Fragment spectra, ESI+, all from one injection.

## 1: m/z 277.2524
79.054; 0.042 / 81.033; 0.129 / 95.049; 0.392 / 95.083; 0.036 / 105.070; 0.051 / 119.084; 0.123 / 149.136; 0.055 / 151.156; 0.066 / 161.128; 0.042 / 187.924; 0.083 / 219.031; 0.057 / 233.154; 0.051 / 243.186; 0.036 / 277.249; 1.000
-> Low-mass fragments fit 95.049 C6H7O+, 79.054 C6H7+. No confident formula. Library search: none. RT 7.3 min.

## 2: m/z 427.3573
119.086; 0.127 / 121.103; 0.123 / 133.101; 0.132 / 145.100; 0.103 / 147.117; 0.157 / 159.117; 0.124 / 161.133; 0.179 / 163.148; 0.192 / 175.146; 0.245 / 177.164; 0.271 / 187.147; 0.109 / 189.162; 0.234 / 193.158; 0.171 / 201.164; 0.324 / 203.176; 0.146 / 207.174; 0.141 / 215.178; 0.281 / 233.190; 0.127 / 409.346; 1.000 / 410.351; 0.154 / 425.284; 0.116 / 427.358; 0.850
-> Likely formula C29H46O2 ([M+H]+, ion C29H47O2+). RT 7.4 min.
Assigned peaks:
  427.358 C29H47O2+ precursor
  409.346 C29H45O+ loss of H2O
  233.190 C16H25O+
  215.178 C16H23+
  207.174 C14H23O+
  201.164 C15H21+
  193.158 C13H21O+
  187.147 C14H19+
  163.148 C12H19+
  159.117 C12H15+
  147.117 C11H15+
  145.100 C11H13+
  133.101 C10H13+
  119.086 C9H11+

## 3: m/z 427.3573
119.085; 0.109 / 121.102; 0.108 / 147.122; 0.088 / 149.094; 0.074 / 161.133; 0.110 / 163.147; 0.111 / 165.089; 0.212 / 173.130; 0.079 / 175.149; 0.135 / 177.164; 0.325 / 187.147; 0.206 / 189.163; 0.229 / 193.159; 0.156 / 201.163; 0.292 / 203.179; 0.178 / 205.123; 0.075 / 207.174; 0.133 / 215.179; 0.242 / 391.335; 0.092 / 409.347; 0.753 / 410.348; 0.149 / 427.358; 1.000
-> Likely formula C29H46O2 ([M+H]+, ion C29H47O2+). RT 7.4 min.
Assigned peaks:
  427.358 C29H47O2+ precursor
  391.335 C29H43+ loss of 2 H2O
  215.179 C16H23+
  207.174 C14H23O+
  203.179 C15H23+
  201.163 C15H21+
  193.159 C13H21O+
  189.163 C14H21+
  187.147 C14H19+
  177.164 C13H21+
  165.089 C10H13O2+
  163.147 C12H19+
  161.133 C12H17+
  121.102 C9H13+
  119.085 C9H11+

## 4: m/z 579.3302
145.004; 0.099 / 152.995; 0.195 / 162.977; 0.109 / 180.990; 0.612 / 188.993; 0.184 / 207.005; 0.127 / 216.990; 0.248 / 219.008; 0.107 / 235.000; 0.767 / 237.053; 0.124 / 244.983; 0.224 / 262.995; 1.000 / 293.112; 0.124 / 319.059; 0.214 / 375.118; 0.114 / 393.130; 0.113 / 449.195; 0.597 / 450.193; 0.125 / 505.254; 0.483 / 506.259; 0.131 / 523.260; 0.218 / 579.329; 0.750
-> Best ion formula, uncertain: C28H52O10P+. RT 7.4 min.
Assigned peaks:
  579.329 C28H52O10P+ precursor
  505.254 C24H42O9P+ loss of C4H10O
  393.130 C16H26O9P+
  244.983 C8H6O7P+
  235.000 C7H8O7P+
  207.005 C6H8O6P+
  188.993 C6H6O5P+
  180.990 C4H6O6P+
  152.995 C3H6O5P+
  145.004 C5H6O3P+

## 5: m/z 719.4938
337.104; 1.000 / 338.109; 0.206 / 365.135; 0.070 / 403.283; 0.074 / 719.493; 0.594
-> Best ion formula, uncertain: C36H72NaO12+. This ion alone may not settle the call. RT 7.5 min.

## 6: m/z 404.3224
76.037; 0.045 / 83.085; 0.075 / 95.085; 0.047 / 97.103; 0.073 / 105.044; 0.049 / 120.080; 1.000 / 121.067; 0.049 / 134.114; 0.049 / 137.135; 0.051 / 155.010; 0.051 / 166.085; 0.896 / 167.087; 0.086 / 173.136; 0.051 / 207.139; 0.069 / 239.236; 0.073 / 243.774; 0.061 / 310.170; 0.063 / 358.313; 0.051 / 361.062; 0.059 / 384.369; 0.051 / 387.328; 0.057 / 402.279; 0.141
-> Low-mass fragments fit 120.080 C8H10N+, 83.085 C6H11+. Often a marker: 120.080 (phenylalanine immonium); isomers are possible. No confident formula. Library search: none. RT 7.5 min.

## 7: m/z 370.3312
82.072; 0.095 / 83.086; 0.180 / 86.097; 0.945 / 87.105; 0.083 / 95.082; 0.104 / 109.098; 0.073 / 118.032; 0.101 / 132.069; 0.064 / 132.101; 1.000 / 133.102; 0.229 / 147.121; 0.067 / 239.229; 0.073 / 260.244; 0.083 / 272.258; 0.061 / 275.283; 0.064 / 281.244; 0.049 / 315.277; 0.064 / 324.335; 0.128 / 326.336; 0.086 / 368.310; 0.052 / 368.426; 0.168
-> Likely formula C22H43NO3 ([M+H]+, ion C22H44NO3+). Likely class: Carboxylic acids and derivatives. A better scan would help confirm this. RT 7.5 min.
Candidates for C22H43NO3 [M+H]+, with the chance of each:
  Leu-C16:0, CCCCCCCCCCCCCCCC(=O)NC(CC(C)C)C(=O)O, p=30%
  N-Palmitoyl isoleucine, CCCCCCCCCCCCCCCC(=O)NC(C(=O)O)C(C)CC, p=8%
  not listed, p=62%
Assigned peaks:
  272.258 C16H34NO2+ loss of C6H10O
  132.101 C6H14NO2+
  86.097 C5H12N+
  83.086 C6H11+

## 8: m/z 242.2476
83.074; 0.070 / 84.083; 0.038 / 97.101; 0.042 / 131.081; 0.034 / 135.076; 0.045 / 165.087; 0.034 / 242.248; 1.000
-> Tentatively octapinol, CCCC(CCC)CC1CCN(CCO)CC1 (C15H31NO, [M+H]+). RT 7.5 min.

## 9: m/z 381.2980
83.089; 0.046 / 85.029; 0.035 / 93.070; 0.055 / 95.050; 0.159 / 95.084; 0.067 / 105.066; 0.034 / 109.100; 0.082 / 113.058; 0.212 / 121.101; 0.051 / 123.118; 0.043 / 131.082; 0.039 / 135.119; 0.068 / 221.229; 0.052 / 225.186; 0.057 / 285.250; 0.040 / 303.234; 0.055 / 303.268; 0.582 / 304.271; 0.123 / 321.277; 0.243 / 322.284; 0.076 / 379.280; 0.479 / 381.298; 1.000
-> Best ion formula, uncertain: C23H41O4+. A better scan would help confirm this. RT 7.5 min.
Assigned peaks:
  381.298 C23H41O4+ precursor
  321.277 C21H37O2+ loss of C2H4O2
  303.268 C21H35O+ loss of C2H6O3
  121.101 C9H13+
  113.058 C6H9O2+
  109.100 C8H13+
  95.084 C7H11+
  95.050 C6H7O+
  93.070 C7H9+
  85.029 C4H5O2+

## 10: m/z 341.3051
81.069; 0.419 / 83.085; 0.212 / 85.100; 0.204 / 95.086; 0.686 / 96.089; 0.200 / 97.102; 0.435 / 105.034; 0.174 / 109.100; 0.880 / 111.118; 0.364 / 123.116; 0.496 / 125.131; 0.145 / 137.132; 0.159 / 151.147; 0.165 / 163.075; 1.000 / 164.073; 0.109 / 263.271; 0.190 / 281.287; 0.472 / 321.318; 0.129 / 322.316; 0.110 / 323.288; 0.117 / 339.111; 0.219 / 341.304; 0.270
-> The ion is C21H41O3+. RT 7.5 min.
Assigned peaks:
  341.304 C21H41O3+ precursor
  151.147 C11H19+
  137.132 C10H17+
  125.131 C9H17+
  123.116 C9H15+
  109.100 C8H13+
  97.102 C7H13+
  95.086 C7H11+
  85.100 C6H13+
  83.085 C6H11+
  81.069 C6H9+

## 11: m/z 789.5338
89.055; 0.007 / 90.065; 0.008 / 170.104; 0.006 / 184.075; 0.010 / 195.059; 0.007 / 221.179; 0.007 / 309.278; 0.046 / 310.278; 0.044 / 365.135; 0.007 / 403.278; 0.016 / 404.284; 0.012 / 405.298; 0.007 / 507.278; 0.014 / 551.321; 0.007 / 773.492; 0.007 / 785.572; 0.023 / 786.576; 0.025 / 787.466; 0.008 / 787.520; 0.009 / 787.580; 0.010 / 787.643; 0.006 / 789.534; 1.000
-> The ion is C40H78NaO13+. This ion alone may not settle the call. RT 7.5 min.

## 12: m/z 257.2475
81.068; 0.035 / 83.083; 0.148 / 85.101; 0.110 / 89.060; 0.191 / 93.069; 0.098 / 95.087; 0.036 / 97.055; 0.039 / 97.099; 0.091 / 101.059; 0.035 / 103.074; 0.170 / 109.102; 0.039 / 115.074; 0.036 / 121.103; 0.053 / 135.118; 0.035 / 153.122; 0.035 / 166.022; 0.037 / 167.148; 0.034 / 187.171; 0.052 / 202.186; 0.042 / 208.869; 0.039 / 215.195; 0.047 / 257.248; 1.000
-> The ion is C16H33O2+. RT 7.5 min.

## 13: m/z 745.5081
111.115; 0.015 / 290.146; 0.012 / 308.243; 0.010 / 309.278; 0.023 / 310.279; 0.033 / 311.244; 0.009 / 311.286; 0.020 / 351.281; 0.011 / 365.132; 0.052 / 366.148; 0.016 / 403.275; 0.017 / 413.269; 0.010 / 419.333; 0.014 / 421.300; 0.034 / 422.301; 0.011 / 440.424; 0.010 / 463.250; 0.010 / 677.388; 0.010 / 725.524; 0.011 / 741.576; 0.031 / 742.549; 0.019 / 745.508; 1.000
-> Best ion formula, uncertain: C38H74NaO12+. A better scan would help confirm this. RT 7.6 min.

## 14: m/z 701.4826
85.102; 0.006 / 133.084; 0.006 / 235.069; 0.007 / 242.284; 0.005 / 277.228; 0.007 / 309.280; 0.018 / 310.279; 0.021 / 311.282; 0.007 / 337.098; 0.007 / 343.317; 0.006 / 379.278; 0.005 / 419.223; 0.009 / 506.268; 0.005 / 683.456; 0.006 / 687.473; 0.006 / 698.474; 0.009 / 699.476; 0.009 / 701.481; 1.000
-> Best ion formula, uncertain: C36H70NaO11+. A better scan would help confirm this. RT 7.6 min.

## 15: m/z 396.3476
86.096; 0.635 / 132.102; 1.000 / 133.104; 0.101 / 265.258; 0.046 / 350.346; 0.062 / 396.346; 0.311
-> Tentatively the lipid FA 18:1 amide of leucine (C24H45NO3, [M+H]+). A better scan would help confirm this. RT 7.6 min.
Assigned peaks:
  396.346 C24H46NO3+ precursor
  132.102 C6H14NO2+
  86.096 C5H12N+

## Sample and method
Organism or sample type: Homo sapiens
MS platform: maXis
Material: feces
Study: Danone fermentation study
